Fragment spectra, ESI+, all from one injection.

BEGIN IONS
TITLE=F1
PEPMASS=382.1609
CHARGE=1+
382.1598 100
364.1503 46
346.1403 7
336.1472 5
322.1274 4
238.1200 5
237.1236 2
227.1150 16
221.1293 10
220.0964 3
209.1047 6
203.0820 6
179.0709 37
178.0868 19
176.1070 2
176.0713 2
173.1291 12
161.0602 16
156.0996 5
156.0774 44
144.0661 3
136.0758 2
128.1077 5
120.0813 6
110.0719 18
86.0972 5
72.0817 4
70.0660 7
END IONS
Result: Neutral losses: 2 H2O to 346.1403. Small ions: 173.1291 C8H17N2O2+, 156.0774 C6H10N3O2+, 144.0661 C6H10NO3+, 128.1077 C7H14NO+, 120.0813 C8H10N+, 110.0719 C5H8N3+, 86.0972 C5H12N+, 72.0817 C4H10N+, 70.0660 C4H8N+. Often a marker: 110.0719 (histidine immonium), 70.0660 (proline immonium); isomers are possible. Formula: undetermined. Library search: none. Observed at 6.3 min.

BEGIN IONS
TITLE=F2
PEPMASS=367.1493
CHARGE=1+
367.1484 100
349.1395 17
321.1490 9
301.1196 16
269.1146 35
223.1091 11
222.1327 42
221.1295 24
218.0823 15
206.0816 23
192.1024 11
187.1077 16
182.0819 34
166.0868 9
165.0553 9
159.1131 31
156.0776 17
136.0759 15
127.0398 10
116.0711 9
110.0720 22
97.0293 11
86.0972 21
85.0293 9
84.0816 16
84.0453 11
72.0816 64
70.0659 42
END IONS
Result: Neutral losses: H2O to 349.1395. Small ions: 156.0776 C6H10N3O2+, 127.0398 C6H7O3+, 116.0711 C5H10NO2+, 110.0720 C5H8N3+, 97.0293 C5H5O2+, 86.0972 C5H12N+, 85.0293 C4H5O2+, 84.0816 C5H10N+, 84.0453 C4H6NO+, 72.0816 C4H10N+, 70.0659 C4H8N+. Often a marker: 110.0720 (histidine immonium), 86.0972 (leucine or isoleucine immonium), 84.0816 (lysine or pipecolate immonium); isomers are possible. Formula: undetermined. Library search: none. Observed at 6.3 min.

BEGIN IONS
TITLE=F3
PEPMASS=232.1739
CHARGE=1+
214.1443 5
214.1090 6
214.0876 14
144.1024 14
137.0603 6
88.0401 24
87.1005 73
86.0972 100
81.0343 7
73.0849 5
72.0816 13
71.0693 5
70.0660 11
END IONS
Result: Small ions: 86.0972 C5H12N+, 72.0816 C4H10N+, 70.0660 C4H8N+. Often a marker: 86.0972 (leucine or isoleucine immonium); isomers are possible. Formula: undetermined. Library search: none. Observed at 6.3 min.

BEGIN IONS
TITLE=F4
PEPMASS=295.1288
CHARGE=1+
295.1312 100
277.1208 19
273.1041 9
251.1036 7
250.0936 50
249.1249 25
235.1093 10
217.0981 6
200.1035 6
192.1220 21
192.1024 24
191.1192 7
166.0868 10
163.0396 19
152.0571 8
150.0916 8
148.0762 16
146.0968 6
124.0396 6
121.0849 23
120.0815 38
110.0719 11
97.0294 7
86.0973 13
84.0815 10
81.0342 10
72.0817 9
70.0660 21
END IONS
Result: C14H19N2O5+; most likely C14H18N2O5 as [M+H]+. No structure assigned. Class: Carboxylic acids and derivatives. Estimated probability 0.78. Observed at 6.3 min.
Peaks: 70.0660 C4H8N+; 72.0817 C4H10N+; 81.0342 C5H5O+; 84.0815 C5H10N+; 86.0973 C5H12N+; 97.0294 C5H5O2+ (C9H14N2O3 lost); 120.0815 C8H10N+ (C6H9NO5 lost); 124.0396 C6H6NO2+ (C8H13NO3 lost); 146.0968 C10H12N+ (C4H7NO5 lost); 148.0762 C9H10NO+ (C5H9NO4 lost); 150.0916 C9H12NO+ (C5H7NO4 lost); 163.0396 C9H7O3+ (C5H12N2O2 lost); 166.0868 C9H12NO2+ (C5H7NO3 lost); 191.1192 C11H15N2O+ (C3H4O4 lost); 192.1024 C11H14NO2+ (C3H5NO3 lost); 217.0981 C12H13N2O2+ (C2H6O3 lost); 235.1093 C12H15N2O3+ (C2H4O2 lost); 249.1249 C13H17N2O3+ (CH2O2 lost); 251.1036 C12H15N2O4+ (C2H4O lost); 295.1312 C14H19N2O5+ (precursor)

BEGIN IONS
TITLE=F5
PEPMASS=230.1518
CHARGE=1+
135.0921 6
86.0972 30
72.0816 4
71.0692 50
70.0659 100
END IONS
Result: Small ions: 86.0972 C5H12N+, 70.0659 C4H8N+. Often a marker: 86.0972 (leucine or isoleucine immonium), 70.0659 (proline immonium); isomers are possible. Formula: undetermined. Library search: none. Observed at 6.3 min.

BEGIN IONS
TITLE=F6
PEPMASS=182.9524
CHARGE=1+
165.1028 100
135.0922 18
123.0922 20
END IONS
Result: Formula: undetermined. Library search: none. Observed at 6.3 min.

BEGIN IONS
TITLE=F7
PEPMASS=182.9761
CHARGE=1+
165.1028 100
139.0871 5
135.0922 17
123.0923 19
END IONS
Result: Formula: undetermined. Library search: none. Observed at 6.3 min.

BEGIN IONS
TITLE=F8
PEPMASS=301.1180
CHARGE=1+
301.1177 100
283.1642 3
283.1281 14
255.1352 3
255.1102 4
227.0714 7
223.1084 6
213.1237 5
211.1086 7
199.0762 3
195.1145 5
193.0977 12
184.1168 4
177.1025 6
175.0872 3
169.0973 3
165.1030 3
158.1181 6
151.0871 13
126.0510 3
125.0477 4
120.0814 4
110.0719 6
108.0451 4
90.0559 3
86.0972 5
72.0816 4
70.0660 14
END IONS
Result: Small ions: 165.1030 C9H13N2O+, 158.1181 C8H16NO2+, 151.0871 C8H11N2O+, 120.0814 C8H10N+, 110.0719 C5H8N3+, 108.0451 C6H6NO+, 90.0559 C3H8NO2+, 86.0972 C5H12N+, 72.0816 C4H10N+, 70.0660 C4H8N+. Often a marker: 120.0814 (phenylalanine immonium), 110.0719 (histidine immonium), 86.0972 (leucine or isoleucine immonium); isomers are possible. Formula: undetermined. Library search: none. Observed at 6.3 min.

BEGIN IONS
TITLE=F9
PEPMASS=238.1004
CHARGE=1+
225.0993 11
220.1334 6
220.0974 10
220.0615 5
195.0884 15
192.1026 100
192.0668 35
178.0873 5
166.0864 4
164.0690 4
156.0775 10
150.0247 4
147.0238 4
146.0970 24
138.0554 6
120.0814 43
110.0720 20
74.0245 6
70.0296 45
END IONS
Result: Small ions: 146.0970 C10H12N+, 120.0814 C8H10N+, 110.0720 C5H8N3+, 70.0296 C3H4NO+. Often a marker: 120.0814 (phenylalanine immonium), 110.0720 (histidine immonium); isomers are possible. Formula: undetermined. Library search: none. Observed at 6.3 min.

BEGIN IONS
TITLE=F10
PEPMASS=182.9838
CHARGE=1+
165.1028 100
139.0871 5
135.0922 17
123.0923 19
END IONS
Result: Formula: undetermined. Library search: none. Observed at 6.3 min.

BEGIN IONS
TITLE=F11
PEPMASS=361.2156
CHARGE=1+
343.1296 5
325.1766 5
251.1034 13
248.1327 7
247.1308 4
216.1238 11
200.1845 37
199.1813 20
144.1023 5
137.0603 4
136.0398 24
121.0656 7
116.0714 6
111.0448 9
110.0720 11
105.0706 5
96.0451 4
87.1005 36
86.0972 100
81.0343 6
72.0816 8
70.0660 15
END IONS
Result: Small ions: 144.1023 C7H14NO2+, 121.0656 C8H9O+, 116.0714 C5H10NO2+, 111.0448 C6H7O2+, 110.0720 C5H8N3+, 105.0706 C8H9+, 86.0972 C5H12N+, 81.0343 C5H5O+, 72.0816 C4H10N+, 70.0660 C4H8N+. Often a marker: 86.0972 (leucine or isoleucine immonium); isomers are possible. Formula: undetermined. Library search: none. Observed at 6.3 min.

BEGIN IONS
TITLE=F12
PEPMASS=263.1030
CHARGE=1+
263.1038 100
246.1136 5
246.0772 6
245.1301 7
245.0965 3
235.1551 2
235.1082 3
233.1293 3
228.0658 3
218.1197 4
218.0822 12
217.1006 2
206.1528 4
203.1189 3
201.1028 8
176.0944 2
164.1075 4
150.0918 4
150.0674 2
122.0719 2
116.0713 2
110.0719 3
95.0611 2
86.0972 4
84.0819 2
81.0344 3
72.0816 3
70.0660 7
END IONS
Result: Ion formula probably C13H15N2O4+. Estimated probability 0.72. Observed at 6.3 min.
Peaks: 70.0660 C4H8N+ (C9H7NO4 lost); 72.0816 C4H10N+ (C9H5NO4 lost); 81.0344 C5H5O+ (C8H10N2O3 lost); 84.0819 C5H10N+ (C8H5NO4 lost); 95.0611 C5H7N2+ (C8H8O4 lost); 116.0713 C5H10NO2+ (C8H5NO2 lost); 150.0674 C9H10O2+•; 150.0918 C9H12NO+ (C4H3NO3 lost); 164.1075 C10H14NO+ (C3HNO3 lost); 176.0944 C10H12N2O+•; 201.1028 C12H13N2O+ (CH2O3 lost); 218.0822 C12H12NO3+ (CH3NO lost); 228.0658 C13H10NO3+ (H2O + NH3 lost); 235.1082 C12H15N2O3+ (CO lost); 246.0772 C13H12NO4+ (NH3 lost); 263.1038 C13H15N2O4+ (precursor)

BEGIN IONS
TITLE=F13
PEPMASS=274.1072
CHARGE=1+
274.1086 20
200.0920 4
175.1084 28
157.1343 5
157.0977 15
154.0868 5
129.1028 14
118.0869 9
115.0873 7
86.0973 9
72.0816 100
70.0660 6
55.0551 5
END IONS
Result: Ion formula probably C15H16NO4+. This ion alone may not settle the call. Estimated probability 0.82. Observed at 6.3 min.
Peaks: 55.0551 C4H7+; 70.0660 C4H8N+; 72.0816 C4H10N+; 154.0868 C8H12NO2+ (C7H4O2 lost); 274.1086 C15H16NO4+ (precursor)

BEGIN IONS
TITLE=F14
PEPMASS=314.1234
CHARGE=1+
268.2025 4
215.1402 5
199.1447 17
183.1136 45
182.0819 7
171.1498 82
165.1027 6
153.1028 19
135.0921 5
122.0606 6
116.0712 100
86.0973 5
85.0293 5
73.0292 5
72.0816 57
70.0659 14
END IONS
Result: Ion formula probably C14H20NO7+. A better scan would help confirm this. Estimated probability 0.82. Observed at 6.3 min.
Peaks: 70.0659 C4H8N+; 72.0816 C4H10N+; 73.0292 C3H5O2+; 85.0293 C4H5O2+; 86.0973 C5H12N+; 116.0712 C5H10NO2+ (C9H10O5 lost); 122.0606 C7H8NO+ (C7H12O6 lost); 182.0819 C9H12NO3+ (C5H8O4 lost)

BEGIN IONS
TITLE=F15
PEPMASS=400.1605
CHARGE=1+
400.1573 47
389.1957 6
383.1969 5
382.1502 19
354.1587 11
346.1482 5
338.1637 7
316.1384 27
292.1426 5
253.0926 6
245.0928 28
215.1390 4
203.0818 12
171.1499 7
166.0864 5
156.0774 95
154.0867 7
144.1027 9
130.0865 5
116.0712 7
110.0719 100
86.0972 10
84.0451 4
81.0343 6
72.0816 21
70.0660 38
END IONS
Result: Small ions: 171.1499 C9H19N2O+, 156.0774 C6H10N3O2+, 154.0867 C8H12NO2+, 144.1027 C7H14NO2+, 116.0712 C5H10NO2+, 110.0719 C5H8N3+, 86.0972 C5H12N+, 81.0343 C5H5O+, 72.0816 C4H10N+, 70.0660 C4H8N+. Often a marker: 110.0719 (histidine immonium), 70.0660 (proline immonium); isomers are possible. Formula: undetermined. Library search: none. Observed at 6.4 min.

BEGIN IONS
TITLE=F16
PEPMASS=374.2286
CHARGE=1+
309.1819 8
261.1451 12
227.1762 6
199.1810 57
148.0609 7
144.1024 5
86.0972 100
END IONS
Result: [M+H]+ of C17H31N3O6; a weak lead is Ile-Ile-Glu, CCC(C)C(N)C(=O)NC(C(=O)NC(CCC(=O)O)C(=O)O)C(C)CC or something close to it. Estimated probability 0.51. Observed at 6.4 min.
Peaks: 86.0972 C5H12N+; 144.1024 C7H14NO2+; 148.0609 C5H10NO4+; 199.1810 C11H23N2O+ (C6H9NO5 lost); 227.1762 C12H23N2O2+ (C5H9NO4 lost); 261.1451 C11H21N2O5+ (C6H11NO lost); 309.1819 C16H25N2O4+ (CH7NO2 lost)
Possible structures for C17H31N3O6 [M+H]+ (probability): Ile-Ile-Glu, CCC(C)C(N)C(=O)NC(C(=O)NC(CCC(=O)O)C(=O)O)C(C)CC 16%; Leu-Leu-Glu, CC(C)CC(N)C(=O)NC(CC(C)C)C(=O)NC(CCC(=O)O)C(=O)O 10%; Ile-Leu-Glu, CCC(C)C(N)C(=O)NC(CC(C)C)C(=O)NC(CCC(=O)O)C(=O)O 7%; Leu-Ile-Glu, CCC(C)C(NC(=O)C(N)CC(C)C)C(=O)NC(CCC(=O)O)C(=O)O 5%; none of these 62%

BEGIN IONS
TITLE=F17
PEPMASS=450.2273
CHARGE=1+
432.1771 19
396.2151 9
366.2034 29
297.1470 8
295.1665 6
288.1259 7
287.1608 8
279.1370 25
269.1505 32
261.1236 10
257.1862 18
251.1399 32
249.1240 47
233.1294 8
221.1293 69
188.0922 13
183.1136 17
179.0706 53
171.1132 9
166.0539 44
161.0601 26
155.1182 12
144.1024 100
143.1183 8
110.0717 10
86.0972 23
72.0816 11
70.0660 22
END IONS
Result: Small ions: 144.1024 C7H14NO2+, 143.1183 C7H15N2O+, 110.0717 C5H8N3+, 86.0972 C5H12N+, 72.0816 C4H10N+, 70.0660 C4H8N+. Often a marker: 86.0972 (leucine or isoleucine immonium), 70.0660 (proline immonium); isomers are possible. Formula: undetermined. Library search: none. Observed at 6.4 min.

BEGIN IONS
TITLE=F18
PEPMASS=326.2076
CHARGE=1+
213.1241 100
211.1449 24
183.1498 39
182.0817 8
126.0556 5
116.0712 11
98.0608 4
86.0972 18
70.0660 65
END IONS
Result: [M+H]+ of C16H27N3O4; a weak lead is Ile-Pro-Pro, CCC(C)C(N)C(=O)N1CCCC1C(=O)N1CCCC1C(=O)O or something close to it. Class: Polypeptides. Estimated probability 0.56. Observed at 6.4 min.
Peaks: 70.0660 C4H8N+; 86.0972 C5H12N+; 98.0608 C5H8NO+; 116.0712 C5H10NO2+; 126.0556 C6H8NO2+; 182.0817 C9H12NO3+ (C7H16N2O lost); 183.1498 C10H19N2O+ (C6H9NO3 lost); 211.1449 C11H19N2O2+ (C5H9NO2 lost); 213.1241 C10H17N2O3+ (C6H11NO lost)
Possible structures for C16H27N3O4 [M+H]+ (probability): Ile-Pro-Pro, CCC(C)C(N)C(=O)N1CCCC1C(=O)N1CCCC1C(=O)O 56%; Leu-Pro-Pro, CC(C)CC(N)C(=O)N1CCCC1C(=O)N1CCCC1C(=O)O 13%; none of these 31%

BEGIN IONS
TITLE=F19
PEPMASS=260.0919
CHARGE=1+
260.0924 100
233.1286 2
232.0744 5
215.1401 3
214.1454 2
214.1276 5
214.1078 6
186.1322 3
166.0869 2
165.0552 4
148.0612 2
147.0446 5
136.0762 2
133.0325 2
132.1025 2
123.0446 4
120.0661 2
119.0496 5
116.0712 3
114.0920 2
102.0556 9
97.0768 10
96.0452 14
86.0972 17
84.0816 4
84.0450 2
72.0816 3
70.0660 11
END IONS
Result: Ion formula probably C14H14NO4+. Observed at 6.4 min.

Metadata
Source given for the study: cereal vinegar sediment (food)
Acquired on: Q Exactive HF-X
Method: positive mode, HSS T3, Q Exactive HF-X
Material: cereal vinegar sediment
Extract: 80% methanol
Project: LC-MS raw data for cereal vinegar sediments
